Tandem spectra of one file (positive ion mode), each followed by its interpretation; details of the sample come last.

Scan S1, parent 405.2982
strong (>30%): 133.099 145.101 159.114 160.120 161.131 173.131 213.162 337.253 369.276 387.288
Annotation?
Precursor loses 2 H2O to 369.276. Low-mass fragments fit 173.131 C13H17+, 161.131 C12H17+, 145.101 C11H13+. Retention time: 7.6 min.

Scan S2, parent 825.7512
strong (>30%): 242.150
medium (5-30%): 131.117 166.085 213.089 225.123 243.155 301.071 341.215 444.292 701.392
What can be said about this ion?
No annotation. Retention time: 4.7 min.

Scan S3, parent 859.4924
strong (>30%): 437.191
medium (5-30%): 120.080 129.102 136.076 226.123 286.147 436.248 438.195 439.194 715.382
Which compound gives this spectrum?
Low-mass fragments fit 136.076 C8H10NO+, 120.080 C8H10N+. Retention time: 7.9 min.

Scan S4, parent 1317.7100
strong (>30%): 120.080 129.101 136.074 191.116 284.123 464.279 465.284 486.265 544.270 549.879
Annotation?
Low-mass fragments fit 120.080 C8H10N+. Retention time: 6.7 min.

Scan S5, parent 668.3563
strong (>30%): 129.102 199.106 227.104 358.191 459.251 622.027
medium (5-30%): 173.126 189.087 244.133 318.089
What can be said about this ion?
No confident match or formula. Retention time: 4.3 min.

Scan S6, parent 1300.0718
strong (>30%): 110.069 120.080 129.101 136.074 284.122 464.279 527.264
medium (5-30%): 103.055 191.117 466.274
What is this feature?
Low-mass fragments fit 120.080 C8H10N+. Retention time: 6.7 min.

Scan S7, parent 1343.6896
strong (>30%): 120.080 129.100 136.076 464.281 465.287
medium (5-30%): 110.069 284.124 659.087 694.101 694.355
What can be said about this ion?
Low-mass fragments fit 136.076 C8H10NO+, 120.080 C8H10N+. Retention time: 6.6 min.

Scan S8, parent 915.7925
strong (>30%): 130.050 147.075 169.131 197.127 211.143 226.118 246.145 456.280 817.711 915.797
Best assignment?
Low-mass fragments fit 147.075 C5H11N2O3+, 130.050 C5H8NO3+. Retention time: 4.5 min.

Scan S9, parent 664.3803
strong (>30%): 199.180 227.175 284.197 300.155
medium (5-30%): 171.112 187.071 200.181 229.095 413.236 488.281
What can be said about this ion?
No annotation. Retention time: 4.5 min.

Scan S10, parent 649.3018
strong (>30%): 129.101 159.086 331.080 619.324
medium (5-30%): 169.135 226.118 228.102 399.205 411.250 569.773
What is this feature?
Unassigned. Retention time: 4.4 min.

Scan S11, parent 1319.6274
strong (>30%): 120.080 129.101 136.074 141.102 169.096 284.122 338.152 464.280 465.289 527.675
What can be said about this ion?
Low-mass fragments fit 141.102 C7H13N2O+, 120.080 C8H10N+. Retention time: 6.7 min.

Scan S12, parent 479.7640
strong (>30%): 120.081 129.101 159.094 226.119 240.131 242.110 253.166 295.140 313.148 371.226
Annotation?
Low-mass fragments fit 120.081 C8H10N+. Retention time: 4.3 min.

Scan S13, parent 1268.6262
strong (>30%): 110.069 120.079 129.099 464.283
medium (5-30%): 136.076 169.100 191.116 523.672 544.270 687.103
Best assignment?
Low-mass fragments fit 169.100 C13H13+, 136.076 C8H10NO+, 120.079 C8H10N+. Retention time: 6.7 min.

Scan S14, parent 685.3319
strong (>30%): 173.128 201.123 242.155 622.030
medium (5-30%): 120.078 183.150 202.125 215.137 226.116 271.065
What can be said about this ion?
Unassigned. Retention time: 4.6 min.

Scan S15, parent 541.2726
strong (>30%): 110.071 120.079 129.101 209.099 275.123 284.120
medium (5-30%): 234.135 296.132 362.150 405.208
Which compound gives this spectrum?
No confident match or formula. Retention time: 4.5 min.

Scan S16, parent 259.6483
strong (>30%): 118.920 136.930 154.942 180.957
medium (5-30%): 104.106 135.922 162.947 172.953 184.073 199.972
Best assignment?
Likely inorganic or metal-containing ion. Confidence 0.80. Retention time: 9.0 min.

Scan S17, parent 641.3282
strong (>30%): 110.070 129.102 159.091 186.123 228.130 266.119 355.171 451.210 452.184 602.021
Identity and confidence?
Low-mass fragments fit 159.091 C10H11N2+, 110.070 C5H8N3+. Retention time: 5.0 min.

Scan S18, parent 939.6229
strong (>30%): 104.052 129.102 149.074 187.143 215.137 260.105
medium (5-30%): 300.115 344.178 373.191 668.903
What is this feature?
No annotation. Retention time: 5.3 min.

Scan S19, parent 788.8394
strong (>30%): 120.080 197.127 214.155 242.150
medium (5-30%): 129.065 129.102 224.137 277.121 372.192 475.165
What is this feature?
Low-mass fragments fit 129.065 C5H9N2O2+, 120.080 C8H10N+. Retention time: 4.3 min.

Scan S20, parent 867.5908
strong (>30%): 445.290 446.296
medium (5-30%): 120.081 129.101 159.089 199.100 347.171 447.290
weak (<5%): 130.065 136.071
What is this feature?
Low-mass fragments fit 120.081 C8H10N+. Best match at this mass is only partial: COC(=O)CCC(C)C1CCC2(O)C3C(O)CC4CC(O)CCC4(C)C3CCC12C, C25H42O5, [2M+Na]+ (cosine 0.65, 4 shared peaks). Retention time: 7.9 min.

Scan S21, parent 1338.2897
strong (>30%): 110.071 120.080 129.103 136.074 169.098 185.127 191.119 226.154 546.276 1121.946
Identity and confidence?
Low-mass fragments fit 120.080 C8H10N+. Retention time: 6.7 min.

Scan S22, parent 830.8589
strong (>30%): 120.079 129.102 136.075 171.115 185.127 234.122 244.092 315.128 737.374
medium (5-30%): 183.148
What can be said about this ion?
Low-mass fragments fit 136.075 C8H10NO+. Retention time: 7.4 min.

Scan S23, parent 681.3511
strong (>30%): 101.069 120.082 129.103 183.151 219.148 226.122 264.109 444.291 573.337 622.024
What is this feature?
Unassigned. Retention time: 4.3 min.

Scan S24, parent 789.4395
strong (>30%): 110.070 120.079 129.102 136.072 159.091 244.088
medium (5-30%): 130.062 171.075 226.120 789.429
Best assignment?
Low-mass fragments fit 171.075 C7H11N2O3+, 159.091 C10H11N2+. Retention time: 7.2 min.

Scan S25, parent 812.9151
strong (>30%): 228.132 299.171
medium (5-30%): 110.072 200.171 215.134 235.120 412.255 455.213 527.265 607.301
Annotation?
Unknown. Retention time: 5.0 min.

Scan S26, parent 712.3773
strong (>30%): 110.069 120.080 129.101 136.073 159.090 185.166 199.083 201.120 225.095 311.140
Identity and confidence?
Low-mass fragments fit 120.080 C8H10N+. Retention time: 5.4 min.

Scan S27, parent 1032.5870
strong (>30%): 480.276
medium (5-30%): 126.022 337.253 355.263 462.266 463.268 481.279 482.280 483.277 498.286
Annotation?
Composition C52H91N2O14S2+; not identified further. What was isolated is the M+1 isotope of that ion. Confidence 0.95. Retention time: 5.2 min.

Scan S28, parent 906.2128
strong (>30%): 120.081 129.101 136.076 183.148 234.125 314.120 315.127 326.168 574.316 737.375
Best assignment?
Low-mass fragments fit 136.076 C8H10NO+, 120.081 C8H10N+. Retention time: 7.3 min.

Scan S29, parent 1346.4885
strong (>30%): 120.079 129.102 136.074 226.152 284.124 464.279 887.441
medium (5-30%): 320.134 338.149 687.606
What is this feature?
Low-mass fragments fit 120.079 C8H10N+. Retention time: 6.8 min.

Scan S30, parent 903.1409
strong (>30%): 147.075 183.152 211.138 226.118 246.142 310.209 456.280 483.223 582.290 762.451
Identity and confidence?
Not annotated. Retention time: 4.5 min.

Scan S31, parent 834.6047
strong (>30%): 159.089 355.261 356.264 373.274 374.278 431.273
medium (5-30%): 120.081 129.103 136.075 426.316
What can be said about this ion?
Tentative composition C48H84NO10+. Confidence 0.55. Retention time: 6.9 min.
Annotated peaks: 431.273 C33H35+; 373.274 C24H37O3+; 355.261 C24H35O2+; 136.075 C8H10NO+; 120.081 C8H10N+

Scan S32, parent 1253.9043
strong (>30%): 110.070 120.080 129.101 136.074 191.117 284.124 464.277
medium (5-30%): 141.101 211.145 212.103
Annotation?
Low-mass fragments fit 120.080 C8H10N+, 110.070 C5H8N3+. Retention time: 6.8 min.

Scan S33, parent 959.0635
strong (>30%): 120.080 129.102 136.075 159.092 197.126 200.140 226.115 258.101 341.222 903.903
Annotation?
Low-mass fragments fit 136.075 C8H10NO+, 120.080 C8H10N+. Retention time: 7.3 min.

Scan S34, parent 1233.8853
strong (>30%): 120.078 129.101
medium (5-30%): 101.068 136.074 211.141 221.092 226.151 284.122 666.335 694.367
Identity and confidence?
Likely formula C63H113N11O12 ([M+NH4]+, ion C63H117N12O12+). Confidence 0.76. Retention time: 6.8 min.
Candidates for C63H113N11O12 [M+NH4]+, with the chance of each: CC=CCC(C)C(O)C1C(=O)NC(CC)C(=O)N(C)CC(=O)N(C)C(CC(C)C)C(=O)NC(C(C)C)C(=O)N(C)C(CC(C)C)C(=O)N(C)C(C)C(=O)NC(C)C(=O)N(C)C(CC(C)C)C(=O)N(C)C(CC(C)C)C(=O)N(C)C(C(C)C)C(=O)N1C: 5%; CC=CCC(C)C(O)C1C(=O)NC(CC)C(=O)N(C)CC(=O)N(C)C(CC(C)C)C(=O)NC(C(C)C)C(=O)N(C)C(CC(C)C)C(=O)NC(C)C(=O)NC(C)C(=O)N(C)C(CC(C)C)C(=O)CN(C)C(CC(C)C)C(=O)N(C)C(C(C)C)C(=O)N1C: 5%; Alisporivir, CC=CCC(C)C(O)C1C(=O)NC(CC)C(=O)N(C)C(C)C(=O)N(CC)C(C(C)C)C(=O)NC(C(C)C)C(=O)N(C)C(CC(C)C)C(=O)NC(C)C(=O)NC(C)C(=O)N(C)C(CC(C)C)C(=O)N(C)C(CC(C)C)C(=O)N(C)C(C(C)C)C(=O)N1C: 4%; CC=CCC(C)C(O)C1C(=O)NC(CC)C(=O)N(C)C(C)C(=O)N(C)C(CC(C)C)C(=O)NC(C(C)C)C(=O)N(C)C(CC(C)C)C(=O)NC(C)C(=O)NC(C)C(=O)N(C)C(CC(C)C)C(=O)N(C)C(CC(C)C)C(=O)N(C)C(C(C)C)C(=O)N1C: 4%; CC=CCC(C)C(O)C1C(=O)NC(CC)C(=O)N(C)CC(=O)N(C)C(C(C)CC)C(=O)N(C)C(C(C)C)C(=O)N(C)C(CC(C)C)C(=O)NC(C)C(=O)NC(C)C(=O)N(C)C(CC(C)C)C(=O)N(C)C(C(C)CC)C(=O)N(C)C(C(C)C)C(=O)N1C: 4%; none of these: 78%
Annotated peaks: 136.074 C6H8N4+•

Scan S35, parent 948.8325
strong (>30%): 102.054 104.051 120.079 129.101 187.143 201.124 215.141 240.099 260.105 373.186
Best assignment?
Low-mass fragments fit 120.079 C8H10N+, 102.054 C4H8NO2+. Retention time: 5.2 min.

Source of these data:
Sample origin: Mus musculus
Mass spectrometer: maXis
Preparation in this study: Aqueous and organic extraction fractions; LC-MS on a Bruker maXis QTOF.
Extract: aqueous
Project: Mouse dataset
